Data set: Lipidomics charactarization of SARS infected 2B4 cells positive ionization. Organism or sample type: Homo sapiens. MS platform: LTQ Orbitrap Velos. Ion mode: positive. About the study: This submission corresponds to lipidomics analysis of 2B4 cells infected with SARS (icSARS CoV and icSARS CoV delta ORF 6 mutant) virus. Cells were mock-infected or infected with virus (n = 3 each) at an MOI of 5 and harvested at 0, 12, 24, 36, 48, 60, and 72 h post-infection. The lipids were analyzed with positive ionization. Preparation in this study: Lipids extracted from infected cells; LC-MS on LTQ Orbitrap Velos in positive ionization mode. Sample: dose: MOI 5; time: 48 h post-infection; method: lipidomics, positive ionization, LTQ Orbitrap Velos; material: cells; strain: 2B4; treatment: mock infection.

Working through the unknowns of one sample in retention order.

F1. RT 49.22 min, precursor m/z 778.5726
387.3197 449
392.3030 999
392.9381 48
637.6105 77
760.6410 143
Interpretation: Composition C45H81NO7P+; not identified further. Likely class: Glycerophospholipids. This scan alone may not settle the call.

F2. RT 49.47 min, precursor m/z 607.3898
383.1405 43 = C22H24O4P+
439.2031 295 = C26H32O4P+
495.2653 999 = C30H40O4P+
551.3284 485 = C34H48O4P+ loss of C4H8
607.3907 104 = C38H56O4P+ (precursor)
Interpretation: Ion C38H56O4P+, likely [M+H]+ of C38H55O4P; structure open. Likely class: Organic phosphoric acids and derivatives.
Chance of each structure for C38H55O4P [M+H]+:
CC(C)(C)c1ccc(OP(=O)(Oc2ccc(C(C)(C)C)cc2C(C)(C)C)Oc2ccc(C(C)(C)C)cc2C(C)(C)C)cc1 (in silico), p=16%
(2-tert-butylphenyl) bis(2,4-ditert-butylphenyl) phosphate, CC(C)(C)c1ccc(OP(=O)(Oc2ccccc2C(C)(C)C)Oc2ccc(C(C)(C)C)cc2C(C)(C)C)c(C(C)(C)C)c1, p=4%
something else, p=80%

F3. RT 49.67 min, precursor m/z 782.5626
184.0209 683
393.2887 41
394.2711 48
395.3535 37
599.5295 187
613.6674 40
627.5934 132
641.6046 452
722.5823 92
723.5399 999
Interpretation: Tentative composition C42H82NNaO8P+. This scan alone may not settle the call.

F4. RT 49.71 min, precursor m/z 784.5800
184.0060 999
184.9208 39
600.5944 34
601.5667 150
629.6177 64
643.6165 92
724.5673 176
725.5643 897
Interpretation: Tentative composition C44H83NO8P+. This scan alone may not settle the call.

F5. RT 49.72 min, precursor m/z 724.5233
361.2827 335
364.2488 999 = C21H34NO4+
364.8756 61
681.5528 97
706.5957 175
Interpretation: Composition C41H75NO7P+; not identified further. Likely class: Glycerophospholipids. This scan alone may not settle the call.

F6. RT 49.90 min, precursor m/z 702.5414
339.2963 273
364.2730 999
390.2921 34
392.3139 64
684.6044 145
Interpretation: Tentative composition C39H77NO7P+. Likely class: Glycerophospholipids.

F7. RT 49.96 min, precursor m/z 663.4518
495.2644 193 = C30H40O4P+
551.3277 999 = C34H48O4P+
607.3900 866 = C38H56O4P+ loss of C4H8
663.4526 249 = C42H64O4P+ (precursor)
Interpretation: Tentatively Tris(2,4-di-tert-butylphenyl)phosphate, CC(C)(C)c1ccc(OP(=O)(Oc2ccc(C(C)(C)C)cc2C(C)(C)C)Oc2ccc(C(C)(C)C)cc2C(C)(C)C)c(C(C)(C)C)c1 (C42H63O4P, [M+H]+). Likely class: Organic phosphoric acids and derivatives.
Chance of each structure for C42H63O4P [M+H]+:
Tris(2,4-di-tert-butylphenyl)phosphate, CC(C)(C)c1ccc(OP(=O)(Oc2ccc(C(C)(C)C)cc2C(C)(C)C)Oc2ccc(C(C)(C)C)cc2C(C)(C)C)c(C(C)(C)C)c1, p=50%
something else, p=50%

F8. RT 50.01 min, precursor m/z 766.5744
184.0439 412
361.2684 51
378.3005 999 = C23H40NO3+
389.3398 471 = C26H45O2+
392.3007 44
406.3220 263
611.5938 63
625.5938 854
707.5855 105
748.6541 172
Interpretation: Tentative composition C44H81NO7P+. This scan alone may not settle the call.

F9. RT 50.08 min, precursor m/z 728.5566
337.2941 232
339.3271 48
364.3137 51
390.3365 194 = C25H44NO2+
392.3576 999
710.6608 144
Interpretation: Tentative composition C41H79NO7P+. This scan alone may not settle the call.

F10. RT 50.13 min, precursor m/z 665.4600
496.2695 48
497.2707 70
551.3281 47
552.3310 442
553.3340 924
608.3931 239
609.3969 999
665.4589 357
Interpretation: Tentative composition C42H64O4P+. The selected precursor is its M+2 isotope peak.

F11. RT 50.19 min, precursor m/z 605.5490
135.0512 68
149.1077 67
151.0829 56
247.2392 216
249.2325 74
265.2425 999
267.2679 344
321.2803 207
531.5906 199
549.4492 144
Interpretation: Tentative composition C39H73O4+.

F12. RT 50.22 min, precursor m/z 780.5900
95.0855 74 = C7H11+
184.0731 999 = C5H15NO4P+
262.2528 173 = C18H32N+
356.2948 120 = C24H38NO+
387.2881 113 = C25H39O3+
388.2922 230
389.2956 150
391.3197 68 = C25H43O3+
393.2944 58
639.5702 290 = C43H75O3+
Interpretation: Tentative composition C45H83NO7P+. Likely class: Glycerophospholipids.

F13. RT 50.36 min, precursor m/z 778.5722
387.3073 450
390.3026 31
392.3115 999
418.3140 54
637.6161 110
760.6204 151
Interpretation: Composition C45H81NO7P+; not identified further. This scan alone may not settle the call.

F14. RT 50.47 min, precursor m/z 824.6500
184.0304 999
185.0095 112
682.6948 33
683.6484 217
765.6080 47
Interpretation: Tentative composition C48H91NO7P+. This scan alone may not settle the call.

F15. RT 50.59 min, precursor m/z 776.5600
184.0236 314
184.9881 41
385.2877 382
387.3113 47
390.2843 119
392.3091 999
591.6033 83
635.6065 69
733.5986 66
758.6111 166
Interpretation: Tentative composition C45H79NO7P+. This scan alone may not settle the call.

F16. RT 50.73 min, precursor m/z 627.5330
91.0542 334 = C7H7+
93.0699 212 = C7H9+
95.0854 569 = C7H11+
97.1010 202 = C7H13+
105.0699 281 = C8H9+
109.1010 318 = C8H13+
119.0854 352 = C9H11+
133.1010 252 = C10H13+
341.3042 996 = C21H41O3+
515.3640 999
Interpretation: Composition C41H71O4+; not identified further. Likely class: Glycerolipids.

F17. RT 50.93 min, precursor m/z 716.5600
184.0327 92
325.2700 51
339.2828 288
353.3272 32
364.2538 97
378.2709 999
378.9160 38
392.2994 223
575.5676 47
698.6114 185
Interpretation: Composition C40H79NO7P+; not identified further. This scan alone may not settle the call.

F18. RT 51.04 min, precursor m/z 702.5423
339.2896 273 = C21H39O3+
364.2849 999 = C22H38NO3+
390.2901 32
392.2921 59 = C20H43NO4P+
684.6063 147
Interpretation: Tentative composition C39H77NO7P+. Likely class: Glycerophospholipids.

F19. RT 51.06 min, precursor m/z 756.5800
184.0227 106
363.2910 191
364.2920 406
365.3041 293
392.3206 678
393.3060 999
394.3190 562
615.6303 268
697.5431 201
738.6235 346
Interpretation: Tentative composition C43H81NO7P+. The selected precursor is its M+2 isotope peak.

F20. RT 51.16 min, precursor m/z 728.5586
337.2887 251 = C25H37+
339.2912 163 = C24H37N+•
364.2898 92
365.3102 43
390.3019 748
392.3207 999
587.6116 40
669.5396 57
710.6335 236
Interpretation: Tentative composition C41H79NO7P+. This scan alone may not settle the call.

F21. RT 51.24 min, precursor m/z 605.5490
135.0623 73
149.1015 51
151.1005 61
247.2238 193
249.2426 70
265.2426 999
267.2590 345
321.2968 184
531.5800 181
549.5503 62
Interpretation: Composition C39H73O4+; not identified further. This scan alone may not settle the call. Much of the strong signal is not assigned to this ion.

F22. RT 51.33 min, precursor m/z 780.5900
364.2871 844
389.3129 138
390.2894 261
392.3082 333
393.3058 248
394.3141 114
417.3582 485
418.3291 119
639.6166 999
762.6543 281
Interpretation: Tentative composition C45H83NO7P+. This scan alone may not settle the call.

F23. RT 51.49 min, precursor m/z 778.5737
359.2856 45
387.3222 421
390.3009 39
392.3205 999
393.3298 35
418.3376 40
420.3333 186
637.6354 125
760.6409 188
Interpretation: Tentative composition C45H81NO7P+. This scan alone may not settle the call.

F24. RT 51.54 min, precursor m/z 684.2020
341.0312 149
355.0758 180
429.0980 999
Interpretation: Reads as siloxane background ion. This scan alone may not settle the call.

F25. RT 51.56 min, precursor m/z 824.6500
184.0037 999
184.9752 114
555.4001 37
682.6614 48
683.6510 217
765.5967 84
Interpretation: Tentative composition C48H91NO7P+. This scan alone may not settle the call.

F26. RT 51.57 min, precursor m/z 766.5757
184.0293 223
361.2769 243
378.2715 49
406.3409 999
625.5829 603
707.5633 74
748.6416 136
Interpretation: Tentative composition C44H81NO7P+. This scan alone may not settle the call.

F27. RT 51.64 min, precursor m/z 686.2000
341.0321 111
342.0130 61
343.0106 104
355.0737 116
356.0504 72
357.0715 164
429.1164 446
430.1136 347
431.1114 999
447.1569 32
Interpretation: Reads as siloxane background ion. This scan alone may not settle the call.

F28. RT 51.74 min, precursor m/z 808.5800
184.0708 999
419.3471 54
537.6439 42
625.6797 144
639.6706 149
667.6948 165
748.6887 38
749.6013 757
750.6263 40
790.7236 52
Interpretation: Tentative composition C46H83NO8P+. This scan alone may not settle the call. Much of the strong signal is not assigned to this ion.

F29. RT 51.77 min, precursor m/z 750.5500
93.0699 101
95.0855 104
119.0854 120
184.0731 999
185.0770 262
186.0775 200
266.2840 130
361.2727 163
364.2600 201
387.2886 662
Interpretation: Small ions: 119.0854 C9H11+, 95.0855 C7H11+, 93.0699 C7H9+.

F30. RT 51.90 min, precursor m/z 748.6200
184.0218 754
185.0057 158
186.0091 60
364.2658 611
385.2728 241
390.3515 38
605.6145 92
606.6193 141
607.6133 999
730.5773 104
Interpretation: Tentative composition C42H87NO7P+. This scan alone may not settle the call.

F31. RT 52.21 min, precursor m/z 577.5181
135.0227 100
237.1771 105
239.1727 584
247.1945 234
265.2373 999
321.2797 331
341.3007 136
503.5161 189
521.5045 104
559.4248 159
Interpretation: Composition C37H69O4+; not identified further. This scan alone may not settle the call. Much of the strong signal is not assigned to this ion.

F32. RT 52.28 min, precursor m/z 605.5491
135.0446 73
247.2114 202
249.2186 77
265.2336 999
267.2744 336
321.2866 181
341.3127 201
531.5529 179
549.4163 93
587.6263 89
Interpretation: Tentative composition C39H73O4+. Much of the strong signal is not assigned to this ion.

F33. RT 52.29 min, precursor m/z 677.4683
383.1397 55 = C22H24O4P+
439.2028 163 = C26H32O4P+
509.2806 266 = C31H42O4P+
565.3437 999 = C35H50O4P+
621.4058 137 = C39H58O4P+ loss of C4H8
Interpretation: Tentative composition C43H66O4P+.

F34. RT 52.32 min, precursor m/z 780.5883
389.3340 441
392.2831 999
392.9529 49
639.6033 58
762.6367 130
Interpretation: Tentative composition C45H83NO7P+.
